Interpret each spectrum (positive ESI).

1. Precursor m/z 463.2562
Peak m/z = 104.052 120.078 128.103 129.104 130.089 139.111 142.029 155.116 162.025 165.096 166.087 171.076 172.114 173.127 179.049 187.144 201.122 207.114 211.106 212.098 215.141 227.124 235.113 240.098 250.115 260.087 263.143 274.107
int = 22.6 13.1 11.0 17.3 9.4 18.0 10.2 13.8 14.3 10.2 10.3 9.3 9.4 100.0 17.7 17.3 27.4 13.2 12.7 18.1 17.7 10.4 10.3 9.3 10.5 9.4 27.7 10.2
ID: No formula scored well. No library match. Retention time: 224 s.

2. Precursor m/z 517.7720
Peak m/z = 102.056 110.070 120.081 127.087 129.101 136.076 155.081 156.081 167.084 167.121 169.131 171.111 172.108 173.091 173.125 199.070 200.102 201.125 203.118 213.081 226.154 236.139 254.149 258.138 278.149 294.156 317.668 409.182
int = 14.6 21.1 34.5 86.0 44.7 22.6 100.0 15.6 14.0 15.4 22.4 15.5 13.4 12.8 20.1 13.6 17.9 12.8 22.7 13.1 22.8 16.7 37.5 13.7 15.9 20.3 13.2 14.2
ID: Fragments with one fitting formula: 173.091 C7H13N2O3+, 156.081 C11H10N+, 155.081 C7H11N2O2+, 136.076 C8H10NO+, 127.087 C6H11N2O+, 120.081 C8H10N+. Commonly read as 136.076 (tyrosine immonium), 120.081 (phenylalanine immonium), though other structures fit. No formula scored well. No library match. Retention time: 225 s.

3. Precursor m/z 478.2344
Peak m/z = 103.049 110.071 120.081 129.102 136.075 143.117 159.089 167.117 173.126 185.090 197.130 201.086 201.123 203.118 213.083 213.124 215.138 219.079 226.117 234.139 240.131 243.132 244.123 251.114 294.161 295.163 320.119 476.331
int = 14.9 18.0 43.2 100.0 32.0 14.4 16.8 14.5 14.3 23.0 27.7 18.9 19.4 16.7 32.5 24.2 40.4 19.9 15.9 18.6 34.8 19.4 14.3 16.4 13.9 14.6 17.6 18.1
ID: Fragments with one fitting formula: 167.117 C9H15N2O+, 136.075 C8H10NO+, 129.102 C6H13N2O+, 120.081 C8H10N+. Commonly read as 136.075 (tyrosine immonium), 120.081 (phenylalanine immonium), though other structures fit. No formula scored well. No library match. Retention time: 226 s.

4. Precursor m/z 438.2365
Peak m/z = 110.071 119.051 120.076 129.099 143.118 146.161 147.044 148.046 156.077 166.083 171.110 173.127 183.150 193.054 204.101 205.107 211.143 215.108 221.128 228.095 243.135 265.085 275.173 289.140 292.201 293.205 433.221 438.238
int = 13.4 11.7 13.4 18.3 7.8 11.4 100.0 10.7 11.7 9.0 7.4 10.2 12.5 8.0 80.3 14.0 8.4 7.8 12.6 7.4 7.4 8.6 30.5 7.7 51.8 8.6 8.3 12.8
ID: Likely Dicoumaroyl Spermidine, O=C(C=Cc1ccc(O)cc1)NCCCCNCCCNC(=O)C=Cc1ccc(O)cc1 (C25H31N3O4, [M+H]+). Retention time: 229 s.
Possible structures for C25H31N3O4 [M+H]+ (probability): Dicoumaroyl Spermidine, O=C(C=Cc1ccc(O)cc1)NCCCCNCCCNC(=O)C=Cc1ccc(O)cc1 0.81; something else 0.19
Peak formulas, by exact mass: m/z 110.071 C5H8N3+; m/z 120.076 C3H10N3O2+; m/z 143.118 C7H15N2O+; m/z 147.044 C9H7O2+ coumaroyl acylium; m/z 156.077 C6H10N3O2+; m/z 173.127 C8H17N2O2+; m/z 204.101 C12H14NO2+; m/z 211.143 C11H19N2O2+; m/z 221.128 C12H17N2O2+; m/z 265.085 C17H13O3+ (loss of C8H19N3O); m/z 292.201 C16H26N3O2+ (loss of C9H6O2); m/z 438.238 precursor

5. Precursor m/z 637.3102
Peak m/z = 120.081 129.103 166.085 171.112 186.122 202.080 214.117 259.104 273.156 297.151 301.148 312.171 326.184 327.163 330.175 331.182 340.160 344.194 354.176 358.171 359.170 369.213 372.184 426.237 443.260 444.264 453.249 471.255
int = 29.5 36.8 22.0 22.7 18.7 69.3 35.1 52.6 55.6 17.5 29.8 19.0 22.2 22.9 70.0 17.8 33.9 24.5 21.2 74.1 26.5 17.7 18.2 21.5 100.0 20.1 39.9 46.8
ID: Fragments with one fitting formula: 120.081 C8H10N+. Commonly read as 120.081 (phenylalanine immonium), though other structures fit. No formula scored well. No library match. Retention time: 231 s.

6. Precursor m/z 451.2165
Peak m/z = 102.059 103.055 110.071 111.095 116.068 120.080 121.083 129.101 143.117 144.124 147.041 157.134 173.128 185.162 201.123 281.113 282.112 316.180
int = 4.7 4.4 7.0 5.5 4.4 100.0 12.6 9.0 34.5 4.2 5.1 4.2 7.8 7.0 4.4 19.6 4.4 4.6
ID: Fragments with one fitting formula: 120.080 C8H10N+, 110.071 C5H8N3+. Commonly read as 120.080 (phenylalanine immonium), though other structures fit. No formula scored well. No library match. Retention time: 232 s.

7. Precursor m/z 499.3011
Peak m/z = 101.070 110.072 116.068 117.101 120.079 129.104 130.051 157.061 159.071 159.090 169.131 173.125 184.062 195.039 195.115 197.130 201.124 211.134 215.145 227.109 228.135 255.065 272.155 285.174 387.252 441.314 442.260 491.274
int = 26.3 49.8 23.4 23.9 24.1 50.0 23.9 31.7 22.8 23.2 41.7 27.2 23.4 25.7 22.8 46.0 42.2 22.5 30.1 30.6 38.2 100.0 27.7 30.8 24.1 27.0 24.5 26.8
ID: Fragments with one fitting formula: 120.079 C8H10N+, 101.070 C4H9N2O+. Commonly read as 120.079 (phenylalanine immonium), though other structures fit. No formula scored well. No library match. Retention time: 232 s.

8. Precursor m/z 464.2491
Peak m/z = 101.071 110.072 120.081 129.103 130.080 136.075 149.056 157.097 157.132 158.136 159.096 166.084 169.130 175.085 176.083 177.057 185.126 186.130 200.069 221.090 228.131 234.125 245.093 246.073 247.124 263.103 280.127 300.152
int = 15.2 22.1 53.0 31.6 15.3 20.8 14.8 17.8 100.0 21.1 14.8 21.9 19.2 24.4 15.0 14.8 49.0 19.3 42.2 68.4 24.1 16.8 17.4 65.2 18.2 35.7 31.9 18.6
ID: Best ion formula, uncertain: C22H34N5O6+. Retention time: 233 s.
Peak formulas, by exact mass: m/z 101.071 C4H9N2O+; m/z 110.072 C5H8N3+; m/z 120.081 C8H10N+; m/z 129.103 C6H13N2O+; m/z 136.075 C8H10NO+; m/z 149.056 C4H9N2O4+; m/z 157.097 C7H13N2O2+; m/z 157.132 C8H17N2O+; m/z 166.084 C7H10N4O+•; m/z 175.085 C8H9N5+•; m/z 176.083 C11H12O2+•; m/z 177.057 C13H7N+•; m/z 228.131 C5H18N5O5+; m/z 234.125 C14H18O3+•; m/z 245.093 C16H11N3+•; m/z 246.073 C8H12N3O6+; m/z 280.127 C13H18N3O4+ (loss of C9H16N2O2)

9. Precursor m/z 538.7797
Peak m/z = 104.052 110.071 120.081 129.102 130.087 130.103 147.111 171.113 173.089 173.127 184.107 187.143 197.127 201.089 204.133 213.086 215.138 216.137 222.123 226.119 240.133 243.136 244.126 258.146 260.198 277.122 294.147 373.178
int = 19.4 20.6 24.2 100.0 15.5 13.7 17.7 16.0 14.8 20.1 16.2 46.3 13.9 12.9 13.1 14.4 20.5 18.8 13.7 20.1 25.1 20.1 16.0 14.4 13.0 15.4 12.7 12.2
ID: Fragments with one fitting formula: 129.102 C6H13N2O+, 120.081 C8H10N+, 110.071 C5H8N3+. Commonly read as 120.081 (phenylalanine immonium), 110.071 (histidine immonium), though other structures fit. No formula scored well. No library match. Retention time: 234 s.

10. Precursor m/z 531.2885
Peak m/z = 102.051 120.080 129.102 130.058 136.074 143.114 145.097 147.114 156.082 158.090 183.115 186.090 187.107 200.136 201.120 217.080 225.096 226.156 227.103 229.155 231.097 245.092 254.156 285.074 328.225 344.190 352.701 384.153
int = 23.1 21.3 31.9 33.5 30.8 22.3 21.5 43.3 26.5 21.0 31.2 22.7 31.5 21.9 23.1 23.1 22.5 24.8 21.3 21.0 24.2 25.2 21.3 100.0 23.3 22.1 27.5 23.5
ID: Fragments with one fitting formula: 120.080 C8H10N+. Commonly read as 120.080 (phenylalanine immonium), though other structures fit. No formula scored well. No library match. Retention time: 239 s.

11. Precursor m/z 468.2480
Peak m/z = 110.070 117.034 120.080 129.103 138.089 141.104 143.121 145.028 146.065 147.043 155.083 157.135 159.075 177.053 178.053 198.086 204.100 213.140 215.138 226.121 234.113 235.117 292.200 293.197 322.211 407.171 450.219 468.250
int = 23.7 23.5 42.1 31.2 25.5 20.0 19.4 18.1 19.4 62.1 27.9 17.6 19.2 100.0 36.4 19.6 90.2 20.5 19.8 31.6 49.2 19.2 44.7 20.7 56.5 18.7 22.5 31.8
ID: Tentatively COc1cc(C=CC(=O)NCCCCNCCCNC(=O)C=Cc2ccc(O)cc2)ccc1O or a related isomer (C26H33N3O5, [M+H]+). Retention time: 241 s.

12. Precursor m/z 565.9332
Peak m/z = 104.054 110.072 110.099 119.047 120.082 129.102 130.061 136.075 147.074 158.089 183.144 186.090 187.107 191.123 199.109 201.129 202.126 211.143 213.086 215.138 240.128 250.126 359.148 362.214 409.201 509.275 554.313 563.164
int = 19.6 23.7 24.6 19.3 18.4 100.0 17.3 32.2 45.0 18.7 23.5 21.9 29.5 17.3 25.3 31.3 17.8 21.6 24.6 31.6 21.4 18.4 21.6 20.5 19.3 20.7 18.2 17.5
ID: Fragments with one fitting formula: 136.075 C8H10NO+. Commonly read as 136.075 (tyrosine immonium), though other structures fit. No formula scored well. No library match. Retention time: 242 s.

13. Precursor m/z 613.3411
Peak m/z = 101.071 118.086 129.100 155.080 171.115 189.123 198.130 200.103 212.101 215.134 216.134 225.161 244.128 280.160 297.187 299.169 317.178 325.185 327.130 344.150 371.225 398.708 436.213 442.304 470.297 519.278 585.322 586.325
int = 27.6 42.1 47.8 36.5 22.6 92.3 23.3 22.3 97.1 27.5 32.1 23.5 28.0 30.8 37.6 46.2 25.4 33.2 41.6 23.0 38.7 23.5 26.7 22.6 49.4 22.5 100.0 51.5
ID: Fragments with one fitting formula: 118.086 C5H12NO2+, 101.071 C4H9N2O+. No formula scored well. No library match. Retention time: 245 s.

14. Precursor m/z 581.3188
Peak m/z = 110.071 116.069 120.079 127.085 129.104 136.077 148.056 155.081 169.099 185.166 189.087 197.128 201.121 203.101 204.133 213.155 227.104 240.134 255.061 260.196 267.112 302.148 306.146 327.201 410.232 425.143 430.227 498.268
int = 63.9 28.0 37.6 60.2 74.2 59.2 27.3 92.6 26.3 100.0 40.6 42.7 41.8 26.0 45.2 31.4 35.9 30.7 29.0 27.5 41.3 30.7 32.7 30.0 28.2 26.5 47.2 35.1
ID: Fragments with one fitting formula: 120.079 C8H10N+. Commonly read as 120.079 (phenylalanine immonium), though other structures fit. No formula scored well. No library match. Retention time: 247 s.

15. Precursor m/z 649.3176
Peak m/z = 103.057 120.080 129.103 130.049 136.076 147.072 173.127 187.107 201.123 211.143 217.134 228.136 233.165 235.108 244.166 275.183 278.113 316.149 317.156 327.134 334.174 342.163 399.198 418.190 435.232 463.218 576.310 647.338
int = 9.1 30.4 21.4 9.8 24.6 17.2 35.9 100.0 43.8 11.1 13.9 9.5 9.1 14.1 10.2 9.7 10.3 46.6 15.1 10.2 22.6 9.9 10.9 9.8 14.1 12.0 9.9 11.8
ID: Fragments with one fitting formula: 136.076 C8H10NO+, 130.049 C5H8NO3+, 120.080 C8H10N+. Commonly read as 136.076 (tyrosine immonium), 120.080 (phenylalanine immonium), though other structures fit. Formula candidates: C29H49N2O14+, score 0.12. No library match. Retention time: 249 s.

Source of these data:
Species: Mus musculus
MS platform: maXis
Preparation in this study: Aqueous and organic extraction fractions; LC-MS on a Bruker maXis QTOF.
Extract: aqueous
Study: Mouse dataset
